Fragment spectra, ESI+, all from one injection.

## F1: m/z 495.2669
105.0349 6 C7H5O+
251.0313 11
385.1549 18 C22H26O4P+
439.2048 32 C26H32O4P+ (C4H8 lost)
440.2111 13
441.1610 6
441.2189 47 C26H34O4P+ (C4H6 lost)
442.2243 8
493.3328 30
495.2690 100 C30H40O4P+ (precursor)
Ion C30H40O4P+, likely [M+H]+ of C30H39O4P; structure open. This scan alone may not settle the call. (p = 0.75). Eluted at 483 s.
Possible structures for C30H39O4P [M+H]+ (probability): tris(4-tert-butylphenyl) phosphate, CC(C)(C)c1ccc(OP(=O)(Oc2ccc(C(C)(C)C)cc2)Oc2ccc(C(C)(C)C)cc2)cc1: 0.33; tris[4-(2-methylpropyl)phenyl] phosphate, CC(C)Cc1ccc(OP(=O)(Oc2ccc(CC(C)C)cc2)Oc2ccc(CC(C)C)cc2)cc1: 0.10; other: 0.57

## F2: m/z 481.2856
138.0931 7 C8H12NO+
221.1192 5
425.2213 6 C28H29N2O2+ (C4H8 lost)
479.2750 8
481.2831 100 C32H37N2O2+ (precursor)
Best ion formula, uncertain: C32H37N2O2+. This scan alone may not settle the call. (p = 0.71). Eluted at 494 s.
Possible structures for C32H36N2O2 [M+H]+ (probability): 4-[4-(4-butoxyanilino)phenyl]-N-(4-butoxyphenyl)aniline, CCCCOc1ccc(Nc2ccc(-c3ccc(Nc4ccc(OCCCC)cc4)cc3)cc2)cc1: 0.06; CCCCn1c2cc3c(=O)c4c(C)cc(C)cc4n(CCCC)c3cc2c(=O)c2c(C)cc(C)cc21: 0.05; 2,5,9-tributyl-12H-quinolino[2,3-b]acridine-7,14-dione, CCCCc1ccc2[nH]c3cc4c(=O)c5cc(CCCC)ccc5n(CCCC)c4cc3c(=O)c2c1: 0.03; other: 0.86

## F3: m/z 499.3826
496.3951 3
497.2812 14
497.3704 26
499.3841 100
Best ion formula, uncertain: C32H51O4+. This scan alone may not settle the call. Eluted at 496 s.

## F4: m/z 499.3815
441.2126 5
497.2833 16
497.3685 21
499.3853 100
Best ion formula, uncertain: C32H51O4+. This scan alone may not settle the call. Eluted at 497 s.

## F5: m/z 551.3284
133.0878 2
275.0964 1 C18H12FN2+
337.1097 1
421.1960 1 C25H26FN2O3+
437.2159 1
449.2590 5
450.2585 2 C32H33FN+
451.2754 4
452.2842 1
477.2523 8 C29H34FN2O3+ (C4H10O lost)
478.2564 2
493.2521 1 C29H34FN2O4+ (C4H10 lost)
495.2621 4 C29H36FN2O4+ (C4H8 lost)
496.2681 1
548.3744 2
549.3106 9
549.3881 1
551.3281 100 C33H44FN2O4+ (precursor)
Ion C33H44FN2O4+, likely [M+H]+ of C33H43FN2O4; structure open. This scan alone may not settle the call. (p = 0.71). Eluted at 503 s.
Possible structures for C33H43FN2O4 [M+H]+ (probability): Cc1nc2c(cc(C3CCC(C)(C)CC3)n2C)c(-c2cc(F)c3c(c2C)CCCO3)c1C(OC(C)(C)C)C(=O)O: 0.27; other: 0.73

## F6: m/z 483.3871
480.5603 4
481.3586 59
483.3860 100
Best ion formula, uncertain: C30H52NaO3+. This scan alone may not settle the call. Eluted at 514 s.

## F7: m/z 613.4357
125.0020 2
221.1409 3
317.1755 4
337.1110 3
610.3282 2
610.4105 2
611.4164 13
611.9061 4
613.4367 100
Best ion formula, uncertain: C32H62NaO9+. Another ion of the same compound would help confirm this. Eluted at 515 s.

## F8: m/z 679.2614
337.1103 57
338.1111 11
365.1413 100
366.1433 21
Formula candidates: C33H43O15+ 0.40. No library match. Eluted at 516 s.

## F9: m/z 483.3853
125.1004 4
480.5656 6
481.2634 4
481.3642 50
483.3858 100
Best ion formula, uncertain: C30H52NaO3+. This scan alone may not settle the call. Eluted at 516 s.

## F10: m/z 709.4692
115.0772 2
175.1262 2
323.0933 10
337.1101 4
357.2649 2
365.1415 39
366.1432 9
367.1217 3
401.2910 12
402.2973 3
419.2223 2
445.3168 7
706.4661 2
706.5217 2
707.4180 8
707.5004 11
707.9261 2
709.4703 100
Formula candidates: C43H65O8+ 0.10. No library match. Eluted at 520 s.

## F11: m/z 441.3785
109.1001 3 C8H13+
123.1188 2 C9H15+
135.1175 7 C10H15+
149.0988 2
161.1348 2
177.1649 3 C13H21+
189.1654 4 C14H21+
191.1830 3
233.1918 3 C16H25O+
235.1651 3
236.1729 2
287.2399 9 C20H31O+
423.3640 4 C30H47O+ (H2O lost)
438.3512 3
438.5029 5
439.3482 2
439.5136 2
441.3775 100 C30H49O2+ (precursor)
Tentatively 11-oxo-alpha-amyrin, CC1CCC2(C)CCC3(C)C(=CC(=O)C4C5(C)CCC(O)C(C)(C)C5CCC43C)C2C1C or a related isomer (C30H48O2, [M+H]+). Likely class: Prenol lipids. (p = 0.68). Eluted at 533 s.
Possible structures for C30H48O2 [M+H]+ (probability): 11-oxo-alpha-amyrin, CC1CCC2(C)CCC3(C)C(=CC(=O)C4C5(C)CCC(O)C(C)(C)C5CCC43C)C2C1C: 0.11; 11-oxo-beta-amyrin, CC1(C)CCC2(C)CCC3(C)C(=CC(=O)C4C5(C)CCC(O)C(C)(C)C5CCC43C)C2C1: 0.07; other: 0.82

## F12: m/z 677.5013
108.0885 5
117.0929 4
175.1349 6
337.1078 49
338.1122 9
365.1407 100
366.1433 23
Best ion formula, uncertain: C37H70N2NaO7+. This scan alone may not settle the call. Eluted at 537 s.

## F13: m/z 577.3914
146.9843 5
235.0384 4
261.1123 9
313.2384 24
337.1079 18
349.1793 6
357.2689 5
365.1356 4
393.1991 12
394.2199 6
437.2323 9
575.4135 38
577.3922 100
Best ion formula, uncertain: C28H58NaO10+. Eluted at 547 s.

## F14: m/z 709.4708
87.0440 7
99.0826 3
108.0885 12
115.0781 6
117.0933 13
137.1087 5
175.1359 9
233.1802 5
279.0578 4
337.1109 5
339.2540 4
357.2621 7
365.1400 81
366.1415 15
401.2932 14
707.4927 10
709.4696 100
By mass alone: 137.1087 C8H13N2+, 87.0440 C4H7O2+. No confident formula. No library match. Eluted at 548 s.

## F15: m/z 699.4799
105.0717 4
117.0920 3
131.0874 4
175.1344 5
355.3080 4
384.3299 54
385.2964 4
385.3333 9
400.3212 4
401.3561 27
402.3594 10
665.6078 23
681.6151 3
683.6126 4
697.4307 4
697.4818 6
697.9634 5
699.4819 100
A weak lead: PC 30:4, C38H68NO8P, [M+H]+. What was isolated is the M+1 isotope of that ion. (p = 0.59). Eluted at 548 s.

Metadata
Sample origin: Homo sapiens
MS platform: maXis
Preparation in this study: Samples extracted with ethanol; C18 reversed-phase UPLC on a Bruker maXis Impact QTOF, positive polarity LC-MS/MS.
Run details: clinical group: healthy late preterm infant; method: C18 RP-UPLC maXis Impact positive mode; material: skin swab
